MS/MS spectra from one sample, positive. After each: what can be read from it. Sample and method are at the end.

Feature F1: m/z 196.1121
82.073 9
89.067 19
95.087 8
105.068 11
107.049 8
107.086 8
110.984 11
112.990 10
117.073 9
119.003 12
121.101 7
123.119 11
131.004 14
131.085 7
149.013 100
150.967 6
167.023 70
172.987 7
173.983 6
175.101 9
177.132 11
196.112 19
Best ion formula, uncertain: C14H14N+. Possibly formed in the source. Much of the strong signal is not assigned to this ion. It comes off at 8.5 min.

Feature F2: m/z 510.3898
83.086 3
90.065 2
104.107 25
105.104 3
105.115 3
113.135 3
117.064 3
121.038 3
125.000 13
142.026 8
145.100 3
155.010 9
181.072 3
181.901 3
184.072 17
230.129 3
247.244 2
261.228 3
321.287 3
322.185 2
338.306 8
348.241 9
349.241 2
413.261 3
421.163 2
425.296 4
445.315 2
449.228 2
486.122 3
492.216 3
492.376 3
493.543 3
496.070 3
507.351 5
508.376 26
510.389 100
Composition C26H57NO6P+; not identified further. This scan alone may not settle the call. It comes off at 8.7 min.

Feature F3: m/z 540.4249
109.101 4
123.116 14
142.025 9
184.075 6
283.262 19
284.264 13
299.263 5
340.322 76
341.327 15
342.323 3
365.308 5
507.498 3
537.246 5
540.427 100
Ion C31H58NO6+, likely [M+H]+ of C31H57NO6; structure open. Class: Fatty Acyls. Confidence 0.76. It comes off at 8.7 min.
Peak formulas, by exact mass: 109.101 C8H13+; 123.116 C9H15+; 142.025 C6H6O4+•; 184.075 C12H10NO+; 283.262 C18H35O2+; 340.322 C21H42NO2+; 540.427 C31H58NO6+ precursor
Ranked candidates for C31H57NO6 [M+H]+: CCCCCCCCCCCCCCCC(=O)OCCN1C(C)(C)CC(OC(=O)CCC(=O)O)CC1(C)C (in silico): 0.23; something else: 0.77

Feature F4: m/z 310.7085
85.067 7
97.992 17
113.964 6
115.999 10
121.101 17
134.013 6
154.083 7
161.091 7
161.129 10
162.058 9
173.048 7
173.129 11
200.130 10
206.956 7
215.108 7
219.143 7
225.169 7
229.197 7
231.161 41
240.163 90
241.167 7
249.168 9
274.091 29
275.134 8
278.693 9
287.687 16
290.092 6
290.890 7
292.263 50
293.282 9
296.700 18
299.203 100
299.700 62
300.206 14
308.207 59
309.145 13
Unknown. It comes off at 8.5 min.

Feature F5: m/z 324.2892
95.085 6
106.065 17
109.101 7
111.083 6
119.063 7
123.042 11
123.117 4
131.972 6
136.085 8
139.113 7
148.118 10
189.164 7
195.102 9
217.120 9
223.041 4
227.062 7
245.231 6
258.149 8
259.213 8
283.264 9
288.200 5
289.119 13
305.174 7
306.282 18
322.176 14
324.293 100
Fragments with one fitting formula: 123.117 C9H15+, 109.101 C8H13+, 106.065 C7H8N+, 95.085 C7H11+. It comes off at 8.5 min.

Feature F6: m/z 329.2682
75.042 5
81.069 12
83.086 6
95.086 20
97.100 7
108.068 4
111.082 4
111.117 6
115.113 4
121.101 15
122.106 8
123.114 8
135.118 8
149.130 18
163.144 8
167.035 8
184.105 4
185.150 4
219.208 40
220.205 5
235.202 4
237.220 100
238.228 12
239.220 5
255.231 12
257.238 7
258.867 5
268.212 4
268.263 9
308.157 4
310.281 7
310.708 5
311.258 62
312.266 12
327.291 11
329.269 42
Likely the lipid MG 16:1 (C19H36O4, [M+H]+). Confidence 0.75. It comes off at 8.7 min.
Peak formulas, by exact mass: 81.069 C6H9+; 83.086 C6H11+; 95.086 C7H11+; 111.117 C8H15+; 121.101 C9H13+; 237.220 C16H29O+ (C3H8O3 lost); 255.231 C16H31O2+ (C3H6O2 lost); 311.258 C19H35O3+ (H2O lost); 329.269 C19H37O4+ precursor

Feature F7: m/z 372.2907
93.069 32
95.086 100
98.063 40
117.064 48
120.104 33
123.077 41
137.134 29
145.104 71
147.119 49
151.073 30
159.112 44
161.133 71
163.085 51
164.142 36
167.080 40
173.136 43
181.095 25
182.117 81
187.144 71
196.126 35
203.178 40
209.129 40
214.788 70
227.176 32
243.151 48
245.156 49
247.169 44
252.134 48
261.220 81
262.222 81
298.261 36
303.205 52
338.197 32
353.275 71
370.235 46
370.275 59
Best ion formula, uncertain: C24H38NO2+. This scan alone may not settle the call. Much of the strong signal is not assigned to this ion. It comes off at 8.5 min.

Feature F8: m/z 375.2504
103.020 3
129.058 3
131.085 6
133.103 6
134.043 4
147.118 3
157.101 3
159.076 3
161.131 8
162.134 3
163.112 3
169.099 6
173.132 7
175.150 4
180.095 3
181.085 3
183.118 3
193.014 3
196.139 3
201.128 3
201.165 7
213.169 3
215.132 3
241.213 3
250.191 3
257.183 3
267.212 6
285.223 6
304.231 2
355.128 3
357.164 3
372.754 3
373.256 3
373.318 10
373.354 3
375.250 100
Composition C21H36NaO4+; not identified further. This ion alone may not settle the call. It comes off at 8.5 min.

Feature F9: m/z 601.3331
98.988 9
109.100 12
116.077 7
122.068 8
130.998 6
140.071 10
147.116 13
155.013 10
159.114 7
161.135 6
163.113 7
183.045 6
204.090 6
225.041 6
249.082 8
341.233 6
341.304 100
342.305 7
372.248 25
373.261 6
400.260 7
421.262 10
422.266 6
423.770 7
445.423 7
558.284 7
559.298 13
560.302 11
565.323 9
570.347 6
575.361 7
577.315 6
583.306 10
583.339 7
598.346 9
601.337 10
Likely the lipid LPI 18:0 (C27H53O12P, [M+H]+). Confidence 0.75. It comes off at 8.6 min.
Peak formulas, by exact mass: 130.998 C4H3O5+; 147.116 C11H15+; 341.233 C19H33O5+; 341.304 C21H41O3+; 601.337 C27H54O12P+ precursor

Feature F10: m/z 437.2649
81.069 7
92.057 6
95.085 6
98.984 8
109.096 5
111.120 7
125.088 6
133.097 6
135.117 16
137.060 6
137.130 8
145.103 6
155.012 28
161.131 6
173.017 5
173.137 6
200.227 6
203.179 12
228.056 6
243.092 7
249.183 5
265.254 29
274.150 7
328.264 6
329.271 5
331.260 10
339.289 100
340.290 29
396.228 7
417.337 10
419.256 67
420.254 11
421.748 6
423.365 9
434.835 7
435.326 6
Likely the lipid LPA 18:1 (C21H41O7P, [M+H]+). This scan alone may not settle the call. Confidence 0.81. It comes off at 8.7 min.
Peak formulas, by exact mass: 81.069 C6H9+; 95.085 C7H11+; 98.984 H4O4P+; 135.117 C10H15+; 137.060 C8H9O2+; 203.179 C15H23+; 339.289 C21H39O3+ (H3PO4 lost); 419.256 C21H40O6P+ (H2O lost)

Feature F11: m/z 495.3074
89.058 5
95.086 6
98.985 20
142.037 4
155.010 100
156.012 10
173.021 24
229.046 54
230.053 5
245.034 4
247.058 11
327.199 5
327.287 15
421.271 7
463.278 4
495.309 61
Likely the lipid LPG O-18:2 (C24H47O8P, [M+H]+). Confidence 0.72. It comes off at 8.6 min.
Peak formulas, by exact mass: 95.086 C7H11+; 98.985 H4O4P+; 155.010 C3H8O5P+; 173.021 C3H10O6P+; 229.046 C6H14O7P+; 421.271 C21H42O6P+ (C3H6O2 lost); 495.309 C24H48O8P+ precursor

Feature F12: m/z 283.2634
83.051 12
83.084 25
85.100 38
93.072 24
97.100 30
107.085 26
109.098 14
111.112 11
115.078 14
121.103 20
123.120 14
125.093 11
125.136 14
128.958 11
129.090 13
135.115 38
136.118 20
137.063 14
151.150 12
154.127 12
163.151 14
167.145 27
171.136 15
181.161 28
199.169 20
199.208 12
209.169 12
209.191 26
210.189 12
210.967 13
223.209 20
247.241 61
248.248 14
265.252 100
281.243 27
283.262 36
Composition C18H35O2+; not identified further. Much of the strong signal is not assigned to this ion. It comes off at 8.5 min.

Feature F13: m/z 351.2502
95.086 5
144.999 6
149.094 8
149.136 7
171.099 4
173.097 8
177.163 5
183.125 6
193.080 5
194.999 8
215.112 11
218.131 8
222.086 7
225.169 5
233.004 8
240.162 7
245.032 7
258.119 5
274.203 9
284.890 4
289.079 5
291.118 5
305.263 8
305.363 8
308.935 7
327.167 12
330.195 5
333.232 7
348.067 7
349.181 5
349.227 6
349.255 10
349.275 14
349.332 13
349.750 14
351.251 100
Composition C19H36NaO4+; not identified further. This ion alone may not settle the call. It comes off at 8.7 min.

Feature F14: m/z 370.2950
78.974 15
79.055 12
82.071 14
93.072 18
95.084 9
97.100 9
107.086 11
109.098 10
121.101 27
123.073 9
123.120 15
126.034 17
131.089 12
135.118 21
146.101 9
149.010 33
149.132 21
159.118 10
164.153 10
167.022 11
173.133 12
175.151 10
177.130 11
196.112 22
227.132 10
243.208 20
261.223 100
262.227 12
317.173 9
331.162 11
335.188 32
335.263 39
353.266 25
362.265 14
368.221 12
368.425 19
Best ion formula, uncertain: C21H40NO4+. This scan alone may not settle the call. It comes off at 8.5 min.

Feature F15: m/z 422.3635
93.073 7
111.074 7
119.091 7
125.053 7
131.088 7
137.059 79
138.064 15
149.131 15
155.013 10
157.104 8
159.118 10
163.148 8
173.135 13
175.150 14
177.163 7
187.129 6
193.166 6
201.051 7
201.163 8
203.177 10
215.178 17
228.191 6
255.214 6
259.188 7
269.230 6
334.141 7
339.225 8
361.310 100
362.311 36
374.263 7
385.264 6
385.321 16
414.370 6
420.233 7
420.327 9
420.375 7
Best ion formula, uncertain: C26H48NO3+. Confidence 0.59. It comes off at 8.6 min.
Peak formulas, by exact mass: 137.059 C8H9O2+; 163.148 C12H19+; 177.163 C13H21+; 201.163 C15H21+; 361.310 C24H41O2+ (C2H7NO lost)

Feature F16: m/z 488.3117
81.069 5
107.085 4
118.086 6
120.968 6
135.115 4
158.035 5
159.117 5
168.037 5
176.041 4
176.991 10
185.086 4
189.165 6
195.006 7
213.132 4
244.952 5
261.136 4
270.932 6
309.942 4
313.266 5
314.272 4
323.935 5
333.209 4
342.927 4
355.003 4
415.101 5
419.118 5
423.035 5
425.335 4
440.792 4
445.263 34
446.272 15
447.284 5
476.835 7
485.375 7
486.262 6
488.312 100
Composition C23H48NNaO6P+; not identified further. This scan alone may not settle the call. It comes off at 8.6 min.

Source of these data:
Organism: Mus musculus
MS platform: maXis
Project: CalTech murine model autism study
Repository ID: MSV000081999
